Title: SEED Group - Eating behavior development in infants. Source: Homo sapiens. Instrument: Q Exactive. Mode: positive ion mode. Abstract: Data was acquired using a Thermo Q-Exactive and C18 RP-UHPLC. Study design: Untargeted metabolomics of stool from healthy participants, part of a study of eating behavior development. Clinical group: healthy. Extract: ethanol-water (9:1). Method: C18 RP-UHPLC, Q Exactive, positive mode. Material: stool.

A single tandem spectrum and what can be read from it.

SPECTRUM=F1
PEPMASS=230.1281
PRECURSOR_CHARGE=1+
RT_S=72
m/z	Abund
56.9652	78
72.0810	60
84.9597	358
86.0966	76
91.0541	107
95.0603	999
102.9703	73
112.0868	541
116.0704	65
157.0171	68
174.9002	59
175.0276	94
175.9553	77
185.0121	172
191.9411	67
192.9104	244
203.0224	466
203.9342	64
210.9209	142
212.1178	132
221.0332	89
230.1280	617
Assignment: Tentatively N-[2-(1H-imidazol-5-yl)ethyl]-2-phenylacetamide, O=C(Cc1ccccc1)NCCc1cnc[nH]1 or a related isomer (C13H15N3O, [M+H]+).
Candidates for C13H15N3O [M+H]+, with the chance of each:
  0.35 N-[2-(1H-imidazol-5-yl)ethyl]-2-phenylacetamide, O=C(Cc1ccccc1)NCCc1cnc[nH]1
  0.65 none of these
Annotated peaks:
  m/z 72.0810 C4H10N+ loss of C9H6N2O
  m/z 86.0966 C5H12N+ loss of C8H4N2O
  m/z 91.0541 C7H7+ loss of C6H9N3O
  m/z 95.0603 C5H7N2+ loss of C8H9NO
  m/z 112.0868 C5H10N3+ loss of C8H6O
  m/z 212.1178 C13H14N3+ loss of H2O
  m/z 230.1280 precursor
